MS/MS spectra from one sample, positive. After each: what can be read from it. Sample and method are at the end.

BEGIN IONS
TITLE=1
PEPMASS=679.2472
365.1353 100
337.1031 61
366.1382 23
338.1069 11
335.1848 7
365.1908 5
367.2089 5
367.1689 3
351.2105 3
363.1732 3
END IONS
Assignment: Candidate ion formulas, none certain: C29H43O18+ (score 0.28, explains 96%). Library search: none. RT 4.3 min.

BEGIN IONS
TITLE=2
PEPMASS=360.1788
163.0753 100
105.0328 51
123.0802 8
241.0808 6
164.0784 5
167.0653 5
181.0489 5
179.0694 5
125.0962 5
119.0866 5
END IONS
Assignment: [M+NH4]+ of C20H22O5; best candidate, uncertain: Di(propylene glycol) dibenzoate, CC(COCC(C)OC(=O)c1ccccc1)OC(=O)c1ccccc1. Estimated probability 0.61. RT 4.3 min.
Possible structures for C20H22O5 [M+NH4]+ (probability): 61% Di(propylene glycol) dibenzoate, CC(COCC(C)OC(=O)c1ccccc1)OC(=O)c1ccccc1; 14% 2-(2-benzoyloxypropoxy)propyl benzoate, CC(COC(=O)c1ccccc1)OCC(C)OC(=O)c1ccccc1; 6% 2-(1-benzoyloxypropan-2-yloxy)propyl benzoate, CC(COC(=O)c1ccccc1)OC(C)COC(=O)c1ccccc1; 4% 3-(3-benzoyloxypropoxy)propyl benzoate, O=C(OCCCOCCCOC(=O)c1ccccc1)c1ccccc1; 15% other
Annotated peaks: 105.0328: C7H5O+; 119.0866: C9H11+; 123.0802: C8H11O+; 125.0962: C8H13O+; 163.0753: C10H11O2+; 179.0694: C10H11O3+; 181.0489: C9H9O4+

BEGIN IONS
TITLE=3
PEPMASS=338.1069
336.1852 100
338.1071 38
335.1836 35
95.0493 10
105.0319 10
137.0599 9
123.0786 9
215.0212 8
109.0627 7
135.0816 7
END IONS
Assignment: Best ion formula, uncertain: C18H18NaO5+. The selected precursor is its M+1 isotope peak. RT 4.3 min.

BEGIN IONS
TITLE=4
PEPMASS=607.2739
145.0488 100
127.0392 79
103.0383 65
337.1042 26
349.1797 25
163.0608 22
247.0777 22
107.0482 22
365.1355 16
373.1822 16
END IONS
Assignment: C31H43O12+; most likely C31H42O12 as [M+H]+. No structure assigned. Estimated probability 0.89. RT 4.4 min.
Possible structures for C31H42O12 [M+H]+ (probability): 13% CC(O)(CC(=O)O)CC(=O)OCC1OC(OC(CCCCc2ccc(O)cc2)CCc2ccc(O)cc2)C(O)C(O)C1O (in silico); 87% other
Annotated peaks: 103.0383: C4H7O3+; 107.0482: C7H7O+; 127.0392: C6H7O3+; 145.0488: C6H9O4+; 163.0608: C6H11O5+; 247.0777: C17H11O2+; 349.1797: C23H25O3+; 373.1822: C18H29O8+

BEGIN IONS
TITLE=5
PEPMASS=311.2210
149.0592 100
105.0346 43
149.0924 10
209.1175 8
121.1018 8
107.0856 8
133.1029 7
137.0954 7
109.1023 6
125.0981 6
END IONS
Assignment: Best ion formula, uncertain: C18H31O4+. Estimated probability 0.82. RT 4.4 min.
Annotated peaks: 105.0346: C7H5O+; 107.0856: C8H11+; 109.1023: C8H13+; 121.1018: C9H13+; 125.0981: C8H13O+; 133.1029: C10H13+; 137.0954: C9H13O+; 149.0592: C9H9O2+; 209.1175: C12H17O3+

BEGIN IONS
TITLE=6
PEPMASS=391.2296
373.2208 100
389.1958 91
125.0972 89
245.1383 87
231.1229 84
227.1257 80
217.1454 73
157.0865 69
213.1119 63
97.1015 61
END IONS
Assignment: Best ion formula, uncertain: C19H35O8+. RT 4.4 min.
Annotated peaks: 97.1015: C7H13+; 125.0972: C8H13O+; 157.0865: C8H13O3+; 213.1119: C11H17O4+; 217.1454: C11H21O4+; 227.1257: C12H19O4+; 231.1229: C11H19O5+; 245.1383: C12H21O5+; 373.2208: C19H33O7+

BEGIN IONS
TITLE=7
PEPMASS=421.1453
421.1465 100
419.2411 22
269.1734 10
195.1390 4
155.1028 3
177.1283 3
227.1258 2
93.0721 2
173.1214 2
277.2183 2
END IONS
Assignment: Best ion formula, uncertain: C19H26NaO9+. A better scan would help confirm this. RT 4.5 min.

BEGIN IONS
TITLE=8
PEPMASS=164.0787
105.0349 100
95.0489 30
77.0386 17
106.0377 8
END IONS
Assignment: Composition C10H11O2+; not identified further. The selected precursor is its M+1 isotope peak. Estimated probability 0.97. RT 4.5 min.

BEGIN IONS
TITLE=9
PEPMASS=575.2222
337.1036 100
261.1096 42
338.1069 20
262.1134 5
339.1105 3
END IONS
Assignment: Best ion formula, uncertain: C31H36NaO9+. Estimated probability 0.60. RT 4.6 min.
Annotated peaks: 337.1036: C18H18NaO5+

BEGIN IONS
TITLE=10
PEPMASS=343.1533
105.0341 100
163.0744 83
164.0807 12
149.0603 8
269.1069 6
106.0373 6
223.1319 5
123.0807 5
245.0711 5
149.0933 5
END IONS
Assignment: [M+H]+ of C20H22O5; best candidate, uncertain: Di(propylene glycol) dibenzoate, CC(COCC(C)OC(=O)c1ccccc1)OC(=O)c1ccccc1. Estimated probability 0.51. RT 4.7 min.
Possible structures for C20H22O5 [M+H]+ (probability): 51% Di(propylene glycol) dibenzoate, CC(COCC(C)OC(=O)c1ccccc1)OC(=O)c1ccccc1; 16% 3-(3-benzoyloxypropoxy)propyl benzoate, O=C(OCCCOCCCOC(=O)c1ccccc1)c1ccccc1; 16% 2-(2-benzoyloxypropoxy)propyl benzoate, CC(COC(=O)c1ccccc1)OCC(C)OC(=O)c1ccccc1; 6% 3-(2-benzoyloxypropoxy)propyl benzoate, CC(COCCCOC(=O)c1ccccc1)OC(=O)c1ccccc1; 11% other
Annotated peaks: 105.0341: C7H5O+; 123.0807: C8H11O+; 149.0603: C9H9O2+; 163.0744: C10H11O2+; 223.1319: C13H19O3+

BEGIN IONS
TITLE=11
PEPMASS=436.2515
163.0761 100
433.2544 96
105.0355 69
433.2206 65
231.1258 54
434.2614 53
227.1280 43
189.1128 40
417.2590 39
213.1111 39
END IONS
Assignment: Composition C20H38NO9+; not identified further. A better scan would help confirm this. Estimated probability 0.95. RT 4.7 min.
Annotated peaks: 105.0355: C7H5O+; 163.0761: C10H11O2+; 189.1128: C9H17O4+; 213.1111: C11H17O4+; 227.1280: C12H19O4+

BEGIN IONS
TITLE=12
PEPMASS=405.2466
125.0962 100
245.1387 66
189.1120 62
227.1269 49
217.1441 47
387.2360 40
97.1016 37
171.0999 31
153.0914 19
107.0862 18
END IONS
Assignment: Best ion formula, uncertain: C20H37O8+. RT 4.7 min.
Annotated peaks: 97.1016: C7H13+; 107.0862: C8H11+; 125.0962: C8H13O+; 153.0914: C9H13O2+; 171.0999: C9H15O3+; 189.1120: C9H17O4+; 217.1441: C11H21O4+; 227.1269: C12H19O4+; 245.1387: C12H21O5+; 387.2360: C20H35O7+

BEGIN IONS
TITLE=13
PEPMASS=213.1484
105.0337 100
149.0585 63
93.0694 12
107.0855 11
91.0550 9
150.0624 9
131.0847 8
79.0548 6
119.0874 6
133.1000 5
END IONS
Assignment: Composition C12H21O3+; not identified further. A better scan would help confirm this. Estimated probability 0.97. RT 4.7 min.
Annotated peaks: 79.0548: C6H7+; 91.0550: C7H7+; 93.0694: C7H9+; 105.0337: C7H5O+; 107.0855: C8H11+; 119.0874: C9H11+; 131.0847: C10H11+; 133.1000: C10H13+

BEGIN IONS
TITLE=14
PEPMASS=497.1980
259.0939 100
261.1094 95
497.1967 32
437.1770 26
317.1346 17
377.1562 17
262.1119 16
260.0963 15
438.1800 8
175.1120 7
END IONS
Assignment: C22H34NaO11+; most likely C22H34O11 as [M+Na]+. No structure assigned. A better scan would help confirm this. Estimated probability 0.91. RT 4.8 min.
Annotated peaks: 175.1120: C12H15O+; 261.1094: C13H18NaO4+; 317.1346: C16H22NaO5+; 437.1770: C20H30NaO9+; 497.1967: C22H34NaO11+ precursor

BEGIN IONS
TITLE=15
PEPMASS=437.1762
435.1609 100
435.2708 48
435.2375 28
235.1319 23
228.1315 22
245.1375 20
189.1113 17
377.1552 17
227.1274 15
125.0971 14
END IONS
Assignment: C20H30NaO9+; most likely C20H30O9 as [M+Na]+. No structure assigned. RT 4.8 min.

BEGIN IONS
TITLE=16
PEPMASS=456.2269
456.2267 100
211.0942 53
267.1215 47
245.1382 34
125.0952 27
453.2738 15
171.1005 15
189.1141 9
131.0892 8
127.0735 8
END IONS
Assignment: Best ion formula, uncertain: C21H36NaO9+. RT 4.8 min.

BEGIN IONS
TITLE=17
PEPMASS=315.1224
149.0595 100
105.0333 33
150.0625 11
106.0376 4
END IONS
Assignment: [M+H]+ of C18H18O5; best candidate, uncertain: Diethylene glycol dibenzoate, O=C(OCCOCCOC(=O)c1ccccc1)c1ccccc1. Estimated probability 0.56. RT 4.9 min.
Possible structures for C18H18O5 [M+H]+ (probability): 56% Diethylene glycol dibenzoate, O=C(OCCOCCOC(=O)c1ccccc1)c1ccccc1; 44% other
Annotated peaks: 105.0333: C7H5O+; 149.0595: C9H9O2+

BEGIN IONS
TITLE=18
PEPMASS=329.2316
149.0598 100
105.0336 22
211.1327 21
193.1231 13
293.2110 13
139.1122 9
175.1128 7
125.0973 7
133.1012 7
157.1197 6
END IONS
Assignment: A weak lead: FA 18:2;O3, C18H32O5, [M+H]+. Estimated probability 0.57. RT 5.0 min.
Annotated peaks: 105.0336: C7H5O+; 125.0973: C8H13O+; 133.1012: C10H13+; 139.1122: C9H15O+; 149.0598: C9H9O2+; 175.1128: C12H15O+; 211.1327: C12H19O3+; 293.2110: C18H29O3+

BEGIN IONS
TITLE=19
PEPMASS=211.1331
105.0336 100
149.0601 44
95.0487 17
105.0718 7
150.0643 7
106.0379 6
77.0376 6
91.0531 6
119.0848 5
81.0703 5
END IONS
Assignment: C12H19O3+; most likely C12H18O3 as [M+H]+. No structure assigned. Estimated probability 0.85. RT 5.0 min.
Annotated peaks: 77.0376: C6H5+; 81.0703: C6H9+; 91.0531: C7H7+; 95.0487: C6H7O+; 105.0336: C7H5O+; 105.0718: C8H9+; 119.0848: C9H11+; 149.0601: C9H9O2+

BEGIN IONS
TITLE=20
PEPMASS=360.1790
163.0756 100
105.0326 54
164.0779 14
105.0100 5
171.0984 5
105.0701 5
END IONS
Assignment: [M+NH4]+ of C20H22O5; best candidate, uncertain: Di(propylene glycol) dibenzoate, CC(COCC(C)OC(=O)c1ccccc1)OC(=O)c1ccccc1. Estimated probability 0.63. RT 5.0 min.
Possible structures for C20H22O5 [M+NH4]+ (probability): 63% Di(propylene glycol) dibenzoate, CC(COCC(C)OC(=O)c1ccccc1)OC(=O)c1ccccc1; 14% 2-(2-benzoyloxypropoxy)propyl benzoate, CC(COC(=O)c1ccccc1)OCC(C)OC(=O)c1ccccc1; 6% 2-(1-benzoyloxypropan-2-yloxy)propyl benzoate, CC(COC(=O)c1ccccc1)OC(C)COC(=O)c1ccccc1; 4% 3-(3-benzoyloxypropoxy)propyl benzoate, O=C(OCCCOCCCOC(=O)c1ccccc1)c1ccccc1; 13% other
Annotated peaks: 105.0326: C7H5O+; 105.0701: C8H9+; 163.0756: C10H11O2+

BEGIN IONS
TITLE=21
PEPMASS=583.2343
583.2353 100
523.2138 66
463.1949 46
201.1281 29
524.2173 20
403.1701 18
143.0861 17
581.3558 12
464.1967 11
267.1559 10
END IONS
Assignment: Best ion formula, uncertain: C26H40NaO13+. Estimated probability 0.58. RT 5.0 min.
Annotated peaks: 143.0861: C11H11+; 201.1281: C14H17O+; 267.1559: C13H24NaO4+; 403.1701: C20H28NaO7+; 523.2138: C24H36NaO11+; 583.2353: C26H40NaO13+ precursor

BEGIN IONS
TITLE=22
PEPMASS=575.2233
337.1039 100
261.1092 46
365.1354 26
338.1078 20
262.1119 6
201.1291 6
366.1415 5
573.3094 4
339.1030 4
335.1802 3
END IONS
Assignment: Best ion formula, uncertain: C31H36NaO9+. Estimated probability 0.60. RT 5.0 min.
Annotated peaks: 201.1291: C14H17O+; 261.1092: C13H18NaO4+

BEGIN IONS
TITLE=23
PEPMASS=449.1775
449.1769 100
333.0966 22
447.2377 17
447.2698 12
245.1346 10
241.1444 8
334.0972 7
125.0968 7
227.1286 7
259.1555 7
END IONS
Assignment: Best ion formula, uncertain: C21H30NaO9+. A better scan would help confirm this. Estimated probability 0.88. RT 5.1 min.
Annotated peaks: 125.0968: C8H13O+; 227.1286: C12H19O4+; 241.1444: C13H21O4+; 259.1555: C13H23O5+; 333.0966: C15H18NaO7+; 449.1769: C21H30NaO9+ precursor

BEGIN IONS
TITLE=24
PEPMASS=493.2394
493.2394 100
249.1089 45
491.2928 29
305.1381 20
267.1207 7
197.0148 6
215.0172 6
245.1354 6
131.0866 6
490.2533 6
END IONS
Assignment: Best ion formula, uncertain: C24H38NaO9+. A better scan would help confirm this. Estimated probability 0.68. RT 5.2 min.
Annotated peaks: 131.0866: C10H11+; 249.1089: C12H18NaO4+; 493.2394: C24H38NaO9+ precursor

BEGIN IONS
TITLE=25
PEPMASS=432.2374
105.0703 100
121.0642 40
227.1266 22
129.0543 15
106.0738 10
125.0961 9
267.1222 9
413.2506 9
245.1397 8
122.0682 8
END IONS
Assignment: Best ion formula, uncertain: C24H34NO6+. Estimated probability 0.54. RT 5.3 min.
Annotated peaks: 105.0703: C8H9+; 121.0642: C8H9O+; 125.0961: C8H13O+; 129.0543: C6H9O3+; 227.1266: C12H19O4+; 245.1397: C12H21O5+; 267.1222: C14H19O5+

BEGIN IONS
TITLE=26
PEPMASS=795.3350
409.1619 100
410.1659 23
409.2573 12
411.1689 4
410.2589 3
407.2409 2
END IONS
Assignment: C44H52NaO12+; most likely C22H26O6 as [2M+Na]+. No structure assigned. Another ion of the same compound would help confirm this. Estimated probability 0.90. RT 5.4 min.

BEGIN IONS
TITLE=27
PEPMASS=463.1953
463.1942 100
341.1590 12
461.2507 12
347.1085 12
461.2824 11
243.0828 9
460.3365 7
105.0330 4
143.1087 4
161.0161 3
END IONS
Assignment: Best ion formula, uncertain: C22H32NaO9+. Estimated probability 0.51. RT 5.4 min.
Annotated peaks: 143.1087: C8H15O2+; 347.1085: C16H20NaO7+; 463.1942: C22H32NaO9+ precursor

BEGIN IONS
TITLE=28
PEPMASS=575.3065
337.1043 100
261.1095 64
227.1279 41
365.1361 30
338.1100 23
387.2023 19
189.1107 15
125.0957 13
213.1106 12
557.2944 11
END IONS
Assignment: Best ion formula, uncertain: C28H47O12+. A better scan would help confirm this. Estimated probability 0.72. RT 5.5 min.
Annotated peaks: 125.0957: C8H13O+; 189.1107: C9H17O4+; 213.1106: C11H17O4+; 227.1279: C12H19O4+; 261.1095: C15H17O4+; 387.2023: C19H31O8+; 557.2944: C28H45O11+

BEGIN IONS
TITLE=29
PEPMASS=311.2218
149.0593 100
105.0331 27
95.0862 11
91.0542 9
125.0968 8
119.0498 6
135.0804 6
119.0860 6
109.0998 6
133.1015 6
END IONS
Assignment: Composition C18H31O4+; not identified further. A better scan would help confirm this. Estimated probability 0.90. RT 5.5 min.
Annotated peaks: 91.0542: C7H7+; 95.0862: C7H11+; 105.0331: C7H5O+; 109.0998: C8H13+; 119.0498: C8H7O+; 119.0860: C9H11+; 125.0968: C8H13O+; 133.1015: C10H13+; 135.0804: C9H11O+; 149.0593: C9H9O2+

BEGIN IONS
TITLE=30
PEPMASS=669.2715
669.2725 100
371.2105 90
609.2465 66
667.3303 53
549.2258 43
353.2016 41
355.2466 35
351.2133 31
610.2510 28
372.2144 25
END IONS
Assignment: C30H46NaO15+; most likely C30H46O15 as [M+Na]+. No structure assigned. Estimated probability 0.72. RT 5.5 min.
Annotated peaks: 371.2105: C19H31O7+; 549.2258: C26H38NaO11+; 609.2465: C28H42NaO13+; 669.2725: C30H46NaO15+ precursor

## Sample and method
Organism or sample type: Homo sapiens
Mass spectrometer: maXis
Preparation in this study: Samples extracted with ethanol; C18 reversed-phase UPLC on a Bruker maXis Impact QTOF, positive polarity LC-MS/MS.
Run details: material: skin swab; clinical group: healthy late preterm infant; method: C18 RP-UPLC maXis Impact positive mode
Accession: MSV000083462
